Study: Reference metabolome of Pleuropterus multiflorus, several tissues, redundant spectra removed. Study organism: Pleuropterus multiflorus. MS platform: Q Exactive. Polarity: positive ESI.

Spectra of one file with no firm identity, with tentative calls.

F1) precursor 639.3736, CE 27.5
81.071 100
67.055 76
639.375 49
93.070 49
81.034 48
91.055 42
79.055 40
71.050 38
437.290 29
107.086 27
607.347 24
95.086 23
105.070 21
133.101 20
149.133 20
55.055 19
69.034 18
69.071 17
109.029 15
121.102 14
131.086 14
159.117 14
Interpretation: Losses from the precursor: CH4O to 607.347. Small ions: 159.117 C12H15+, 149.133 C11H17+, 133.101 C10H13+, 131.086 C10H11+, 121.102 C9H13+, 109.029 C6H5O2+, 107.086 C8H11+, 105.070 C8H9+, 95.086 C7H11+, 93.070 C7H9+, 91.055 C7H7+, 81.071 C6H9+, 81.034 C5H5O+, 79.055 C6H7+, 71.050 C4H7O+, 69.034 C4H5O+. Formula: undetermined. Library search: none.

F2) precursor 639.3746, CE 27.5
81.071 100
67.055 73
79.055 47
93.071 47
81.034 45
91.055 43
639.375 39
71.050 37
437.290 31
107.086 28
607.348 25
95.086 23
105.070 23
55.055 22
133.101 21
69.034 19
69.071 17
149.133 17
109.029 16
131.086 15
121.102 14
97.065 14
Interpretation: Losses from the precursor: CH4O to 607.348. Small ions: 149.133 C11H17+, 133.101 C10H13+, 131.086 C10H11+, 121.102 C9H13+, 109.029 C6H5O2+, 107.086 C8H11+, 105.070 C8H9+, 97.065 C6H9O+, 95.086 C7H11+, 93.071 C7H9+, 91.055 C7H7+, 81.071 C6H9+, 81.034 C5H5O+, 79.055 C6H7+. Formula: undetermined. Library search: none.

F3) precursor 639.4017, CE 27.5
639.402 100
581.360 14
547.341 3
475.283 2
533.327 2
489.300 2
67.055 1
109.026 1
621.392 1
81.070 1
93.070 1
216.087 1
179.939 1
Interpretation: Candidate ion formulas, none certain: C37H55N2O7+ (score 0.60, explains 88%); C40H56NaO5+ (score 0.33, explains 91%). If right, neutral C37H54N2O7, [M+H]+. If C37H55N2O7+: fragments: 621.392 C37H53N2O6+, 581.360 C34H49N2O6+, 547.341 C35H47O5+, 533.327 C34H45O5+, 489.300 C32H41O4+, 475.283 C26H39N2O6+, 216.087 C9H14NO5+, 93.070 C7H9+, 81.070 C6H9+, 67.055 C5H7+. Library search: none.

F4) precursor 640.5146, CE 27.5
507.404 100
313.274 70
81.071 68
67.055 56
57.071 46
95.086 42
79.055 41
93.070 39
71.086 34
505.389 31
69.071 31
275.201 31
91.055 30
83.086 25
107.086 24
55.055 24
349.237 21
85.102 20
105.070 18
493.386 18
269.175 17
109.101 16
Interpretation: Ion C37H70NO7+, likely [M+NH4]+ of C37H66O7; structure open. Estimated probability 0.73.
Peaks: 55.055: C4H7+; 57.071: C4H9+; 67.055: C5H7+; 69.071: C5H9+; 71.086: C5H11+; 79.055: C6H7+; 81.071: C6H9+; 83.086: C6H11+; 85.102: C6H13+; 91.055: C7H7+; 93.070: C7H9+; 95.086: C7H11+; 105.070: C8H9+; 107.086: C8H11+; 109.101: C8H13+; 269.175: C15H25O4+; 275.201: C18H27O2+; 313.274: C19H37O3+; 349.237: C21H33O4+; 507.404: C31H55O5+ loss of C6H15NO2

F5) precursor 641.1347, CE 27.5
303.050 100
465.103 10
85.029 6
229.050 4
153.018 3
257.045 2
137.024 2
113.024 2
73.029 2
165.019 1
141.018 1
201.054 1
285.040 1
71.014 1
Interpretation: Tentatively Nelumboside, O=C(O)C1OC(Oc2c(-c3ccc(O)c(O)c3)oc3cc(O)cc(O)c3c2=O)C(O)C(O)C1OC1OC(CO)C(O)C(O)C1O or a related isomer (C27H28O18, [M+H]+). Likely class: Flavonoids. Estimated probability 0.52.
Peaks: 85.029: C4H5O2+; 229.050: C13H9O4+; 303.050: C15H11O7+; 465.103: C21H21O12+ loss of C6H8O6

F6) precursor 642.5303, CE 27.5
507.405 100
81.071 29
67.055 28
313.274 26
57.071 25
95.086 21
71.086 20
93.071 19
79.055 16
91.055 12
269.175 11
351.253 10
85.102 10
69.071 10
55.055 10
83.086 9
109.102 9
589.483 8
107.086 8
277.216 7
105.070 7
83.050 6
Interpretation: Candidate ion formulas, none certain: C37H72NO7+ (score 0.55, explains 66%). If C37H72NO7+: peaks explained: 589.483 C37H65O5+, 351.253 C21H35O4+, 313.274 C19H37O3+, 277.216 C18H29O2+, 269.175 C15H25O4+, 109.102 C8H13+, 107.086 C8H11+, 105.070 C8H9+, 95.086 C7H11+, 93.071 C7H9+, 91.055 C7H7+, 85.102 C6H13+, 83.086 C6H11+, 83.050 C5H7O+, 81.071 C6H9+, 79.055 C6H7+, 71.086 C5H11+, 69.071 C5H9+, 67.055 C5H7+, 57.071 C4H9+, 55.055 C4H7+. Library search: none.

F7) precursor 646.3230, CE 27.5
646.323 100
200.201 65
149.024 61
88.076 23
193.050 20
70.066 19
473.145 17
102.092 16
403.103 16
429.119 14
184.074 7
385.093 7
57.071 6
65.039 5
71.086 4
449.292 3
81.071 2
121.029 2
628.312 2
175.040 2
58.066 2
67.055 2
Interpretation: Candidate ion formulas, none certain: C34H48NO11+ (score 0.80, explains 79%). If C34H48NO11+: peaks explained: 473.145 C24H25O10+, 449.292 C26H41O6+, 429.119 C22H21O9+, 403.103 C20H19O9+, 385.093 C20H17O8+, 200.201 C12H26NO+, 193.050 C10H9O4+, 149.024 C8H5O3+, 102.092 C5H12NO+, 88.076 C4H10NO+, 71.086 C5H11+, 70.066 C4H8N+, 65.039 C5H5+, 57.071 C4H9+. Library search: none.

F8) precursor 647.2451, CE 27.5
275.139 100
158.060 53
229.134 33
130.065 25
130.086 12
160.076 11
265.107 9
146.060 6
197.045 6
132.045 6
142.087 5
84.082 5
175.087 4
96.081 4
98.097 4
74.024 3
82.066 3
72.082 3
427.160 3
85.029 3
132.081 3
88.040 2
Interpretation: Candidate ion formulas, none certain: C31H39N2O13+ (score 0.60, explains 97%). If right, neutral C31H38N2O13, [M+H]+. If C31H39N2O13+: main product ions: 275.139 C15H19N2O3+, 265.107 C14H17O5+, 229.134 C14H17N2O+, 197.045 C9H9O5+, 175.087 C10H11N2O+, 160.076 C10H10NO+, 158.060 C10H8NO+, 146.060 C9H8NO+, 142.087 C7H12NO2+, 132.045 C8H6NO+, 130.086 C6H12NO2+, 130.065 C9H8N+, 84.082 C5H10N+. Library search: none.

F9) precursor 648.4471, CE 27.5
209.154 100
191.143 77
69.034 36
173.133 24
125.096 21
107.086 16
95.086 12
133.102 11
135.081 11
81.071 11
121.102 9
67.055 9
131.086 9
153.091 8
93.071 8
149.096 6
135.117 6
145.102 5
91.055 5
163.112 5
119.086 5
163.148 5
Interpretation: Best ion formula, uncertain: C37H62NO8+. Estimated probability 0.63.
Peaks: 67.055: C5H7+; 69.034: C4H5O+; 81.071: C6H9+; 91.055: C7H7+; 93.071: C7H9+; 95.086: C7H11+; 107.086: C8H11+; 119.086: C9H11+; 121.102: C9H13+; 125.096: C8H13O+; 131.086: C10H11+; 133.102: C10H13+; 135.081: C9H11O+; 135.117: C10H15+; 145.102: C11H13+; 149.096: C10H13O+; 153.091: C9H13O2+; 163.112: C11H15O+; 163.148: C12H19+; 173.133: C13H17+; 191.143: C13H19O+; 209.154: C13H21O2+

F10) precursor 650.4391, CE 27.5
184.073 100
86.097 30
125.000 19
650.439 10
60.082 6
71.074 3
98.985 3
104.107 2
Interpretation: Probably PC 25:1;O, C33H65NO9P, as [M]+. Estimated probability 0.70.
Peaks: 60.082: C3H10N+; 86.097: C5H12N+; 125.000: C2H6O4P+; 184.073: C5H15NO4P+; 650.439: precursor

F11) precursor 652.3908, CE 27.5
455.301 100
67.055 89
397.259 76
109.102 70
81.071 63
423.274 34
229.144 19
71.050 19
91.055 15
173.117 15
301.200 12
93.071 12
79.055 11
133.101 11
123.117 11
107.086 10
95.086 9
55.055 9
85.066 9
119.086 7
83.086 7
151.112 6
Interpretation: Small ions: 151.112 C10H15O+, 133.101 C10H13+, 123.117 C9H15+, 119.086 C9H11+, 109.102 C8H13+, 107.086 C8H11+, 95.086 C7H11+, 93.071 C7H9+, 91.055 C7H7+, 85.066 C5H9O+, 83.086 C6H11+, 81.071 C6H9+, 79.055 C6H7+. Formula: undetermined. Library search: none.

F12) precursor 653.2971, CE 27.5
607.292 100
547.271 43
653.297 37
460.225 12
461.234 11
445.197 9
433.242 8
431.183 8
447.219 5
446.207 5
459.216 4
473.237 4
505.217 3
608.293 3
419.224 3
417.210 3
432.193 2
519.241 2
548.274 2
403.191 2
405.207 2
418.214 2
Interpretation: Ion C37H41N4O7+, likely [M+H]+ of C37H40N4O7; structure open. Likely class: Tetrapyrroles and derivatives. Estimated probability 0.78.
Peaks: 431.183: C22H27N2O7+; 446.207: C26H28N3O4+; 460.225: C27H30N3O4+ loss of C10H11NO3; 607.292: C36H39N4O5+ loss of CH2O2; 653.297: precursor
Structure candidates for C37H40N4O7 [M+H]+, most likely first: 0.30 Haplophytine, COc1c(C23CCN(C)C4(CCC(=O)N4c4c(O)cccc42)C3=O)cc2c(c1OC)N(C)C1C=CC34CCCN5CCC21C53OC(=O)C4; 0.03 CCCC1=C(C=O)c2cc3[nH]c(c(C)c4nc(c5c6[nH]c(cc1n2)c(CC)c6C(=O)C5)C(CCC(=O)OC)C4C)c(C)c3C(O)C(=O)O (in silico); 0.67 not listed

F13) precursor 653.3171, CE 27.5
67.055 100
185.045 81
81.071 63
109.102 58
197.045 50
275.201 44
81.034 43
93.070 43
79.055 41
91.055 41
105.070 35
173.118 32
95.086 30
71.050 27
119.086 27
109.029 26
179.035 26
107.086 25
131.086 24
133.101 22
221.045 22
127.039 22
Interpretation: Small ions: 173.118 C9H17O3+, 133.101 C10H13+, 131.086 C10H11+, 127.039 C6H7O3+, 119.086 C9H11+, 109.102 C8H13+, 109.029 C6H5O2+, 107.086 C8H11+, 105.070 C8H9+, 95.086 C7H11+, 93.070 C7H9+, 91.055 C7H7+, 81.071 C6H9+, 81.034 C5H5O+, 79.055 C6H7+, 71.050 C4H7O+. Formula: undetermined. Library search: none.

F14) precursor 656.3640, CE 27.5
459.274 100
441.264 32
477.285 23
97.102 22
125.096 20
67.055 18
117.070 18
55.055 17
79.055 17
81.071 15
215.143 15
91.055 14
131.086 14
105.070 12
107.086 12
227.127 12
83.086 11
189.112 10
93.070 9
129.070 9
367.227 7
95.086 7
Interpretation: Ion C33H54NO12+, likely [M+NH4]+ of C33H50O12; structure open. Estimated probability 0.81.
Peaks: 55.055: C4H7+; 67.055: C5H7+; 79.055: C6H7+; 81.071: C6H9+; 83.086: C6H11+; 91.055: C7H7+; 93.070: C7H9+; 95.086: C7H11+; 97.102: C7H13+; 105.070: C8H9+; 107.086: C8H11+; 117.070: C9H9+; 125.096: C8H13O+; 129.070: C10H9+; 131.086: C10H11+; 189.112: C9H17O4+; 215.143: C15H19O+; 227.127: C12H19O4+; 459.274: C27H39O6+ loss of C6H15NO6; 477.285: C27H41O7+ loss of C6H13NO5

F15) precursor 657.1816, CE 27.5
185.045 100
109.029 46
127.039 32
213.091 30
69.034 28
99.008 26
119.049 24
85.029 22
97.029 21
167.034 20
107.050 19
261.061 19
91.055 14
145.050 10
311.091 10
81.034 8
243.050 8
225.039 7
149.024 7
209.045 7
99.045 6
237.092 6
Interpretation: Best ion formula, uncertain: C32H33O15+. Estimated probability 0.75.
Peaks: 69.034: C4H5O+; 81.034: C5H5O+; 85.029: C4H5O2+; 91.055: C7H7+; 97.029: C5H5O2+; 99.008: C4H3O3+; 99.045: C5H7O2+; 107.050: C7H7O+; 109.029: C6H5O2+; 119.049: C8H7O+; 127.039: C6H7O3+; 145.050: C6H9O4+; 149.024: C8H5O3+; 167.034: C8H7O4+; 185.045: C8H9O5+; 209.045: C10H9O5+; 213.091: C14H13O2+; 225.039: C10H9O6+; 237.092: C16H13O2+; 243.050: C10H11O7+; 261.061: C10H13O8+; 311.091: C18H15O5+
